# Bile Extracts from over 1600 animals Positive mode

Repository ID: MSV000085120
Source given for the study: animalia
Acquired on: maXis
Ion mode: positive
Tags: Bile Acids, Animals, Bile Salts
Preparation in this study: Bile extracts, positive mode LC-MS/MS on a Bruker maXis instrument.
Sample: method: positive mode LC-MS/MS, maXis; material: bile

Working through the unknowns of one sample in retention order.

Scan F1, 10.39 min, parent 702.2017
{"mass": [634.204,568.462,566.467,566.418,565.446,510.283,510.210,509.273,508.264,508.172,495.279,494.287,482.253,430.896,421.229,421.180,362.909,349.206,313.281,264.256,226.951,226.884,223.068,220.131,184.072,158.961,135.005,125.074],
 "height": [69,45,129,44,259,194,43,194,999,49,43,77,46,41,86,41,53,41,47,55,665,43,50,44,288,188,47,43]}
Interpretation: Formula candidates: C34H39BrF2N3O6+, score 0.84. Top candidate: [M+H]+ of C34H38BrF2N3O6. If C34H39BrF2N3O6+: fragment formulas: 510.283 C31H38F2NO3+, 158.961 C3H6BrF2+.

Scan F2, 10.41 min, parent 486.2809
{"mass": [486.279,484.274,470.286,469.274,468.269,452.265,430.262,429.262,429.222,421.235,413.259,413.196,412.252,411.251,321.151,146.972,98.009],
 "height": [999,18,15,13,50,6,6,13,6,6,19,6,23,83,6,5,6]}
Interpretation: C26H41NNaO6+; most likely C26H41NO6 as [M+Na]+. No structure assigned.
Possible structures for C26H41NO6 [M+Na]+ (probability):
CC(CCC(=O)NCC(=O)O)C1CCC2C3C(O)CC4CC(=O)CCC4(C)C3CC(O)C12C (in silico), p=0.10
none of these, p=0.90
Fragment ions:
413.196 C22H30NaO6+ loss of C4H11N
429.222 C23H34NaO6+ loss of C3H7N
430.262 C25H36NO5+ loss of CH5NaO
468.269 C26H39NNaO5+ loss of H2O

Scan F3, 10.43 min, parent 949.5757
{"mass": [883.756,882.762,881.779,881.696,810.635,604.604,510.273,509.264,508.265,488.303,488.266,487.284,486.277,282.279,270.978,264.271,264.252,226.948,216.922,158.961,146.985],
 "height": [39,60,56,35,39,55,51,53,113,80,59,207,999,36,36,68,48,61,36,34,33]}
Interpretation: C52H82N2NaO12+; most likely C26H41NO6 as [2M+Na]+. No structure assigned. This ion alone may not settle the call.
Fragment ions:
264.271 C18H34N+

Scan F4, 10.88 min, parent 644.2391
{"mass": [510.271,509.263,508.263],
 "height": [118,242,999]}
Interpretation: Formula candidates: C25H42NO18+, score 0.47.

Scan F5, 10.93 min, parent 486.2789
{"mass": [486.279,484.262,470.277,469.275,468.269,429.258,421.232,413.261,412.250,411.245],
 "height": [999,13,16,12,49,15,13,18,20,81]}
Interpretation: C26H41NNaO6+; most likely C26H41NO6 as [M+Na]+. No structure assigned.

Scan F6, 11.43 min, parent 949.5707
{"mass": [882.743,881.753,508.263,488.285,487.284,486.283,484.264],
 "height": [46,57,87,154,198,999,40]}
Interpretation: C52H82N2NaO12+; most likely C26H41NO6 as [2M+Na]+. No structure assigned. Likely class: Steroids and steroid derivatives. This ion alone may not settle the call.

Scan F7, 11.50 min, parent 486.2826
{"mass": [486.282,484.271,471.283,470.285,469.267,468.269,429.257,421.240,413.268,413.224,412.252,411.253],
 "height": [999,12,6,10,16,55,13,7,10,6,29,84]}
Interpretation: C26H41NNaO6+; most likely C26H41NO6 as [M+Na]+. No structure assigned.
Possible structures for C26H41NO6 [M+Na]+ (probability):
7-oxo-glycodeoxycholate, CC(CCC(=O)NCC(=O)O)C1CCC2C3C(=O)CC4CC(O)CCC4(C)C3CC(O)C12C, p=0.11
none of these, p=0.89
Fragment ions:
412.252 C25H34NO4+ loss of CH7NaO2
429.257 C24H38NaO5+ loss of C2H3NO
468.269 C26H39NNaO5+ loss of H2O
486.282 precursor

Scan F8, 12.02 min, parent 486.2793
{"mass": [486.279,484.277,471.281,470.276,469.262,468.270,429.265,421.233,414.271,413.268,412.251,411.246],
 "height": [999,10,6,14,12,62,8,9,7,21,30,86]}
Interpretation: C26H41NNaO6+; most likely C26H41NO6 as [M+Na]+. No structure assigned.
Possible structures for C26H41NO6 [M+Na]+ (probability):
7-oxo-glycodeoxycholate, CC(CCC(=O)NCC(=O)O)C1CCC2C3C(=O)CC4CC(O)CCC4(C)C3CC(O)C12C, p=0.11
none of these, p=0.89
Fragment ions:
411.246 C24H36NaO4+ loss of C2H5NO2
429.265 C26H37O5+ loss of H4NNaO
468.270 C26H39NNaO5+ loss of H2O
486.279 precursor

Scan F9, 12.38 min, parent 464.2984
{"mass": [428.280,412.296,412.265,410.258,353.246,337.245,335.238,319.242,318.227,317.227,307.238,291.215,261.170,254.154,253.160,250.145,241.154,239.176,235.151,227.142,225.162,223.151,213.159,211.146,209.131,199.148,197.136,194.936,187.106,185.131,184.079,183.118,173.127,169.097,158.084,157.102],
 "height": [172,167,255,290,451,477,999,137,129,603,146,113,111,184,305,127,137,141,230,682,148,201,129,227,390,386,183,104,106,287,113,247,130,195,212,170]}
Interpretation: C26H42NO6+; most likely C26H41NO6 as [M+H]+. No structure assigned.
Possible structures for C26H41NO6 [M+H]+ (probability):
7-oxo-glycodeoxycholate, CC(CCC(=O)NCC(=O)O)C1CCC2C3C(=O)CC4CC(O)CCC4(C)C3CC(O)C12C, p=0.49
none of these, p=0.51
Fragment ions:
157.102 C12H13+
183.118 C14H15+
185.131 C14H17+
199.148 C15H19+
209.131 C16H17+
211.146 C16H19+
225.162 C17H21+
227.142 C16H19O+
235.151 C11H23O5+
250.145 C14H20NO3+
253.160 C18H21O+
254.154 C17H20NO+
261.170 C13H25O5+
291.215 C15H31O5+ loss of C11H11NO
317.227 C24H29+ loss of C2H13NO6
318.227 C16H32NO5+ loss of C10H10O
319.242 C24H31+ loss of C2H11NO6
335.238 C24H31O+ loss of C2H11NO5
353.246 C24H33O2+ loss of C2H9NO4
412.265 C22H38NO6+ loss of C4H4
428.280 C26H38NO4+ loss of 2 H2O
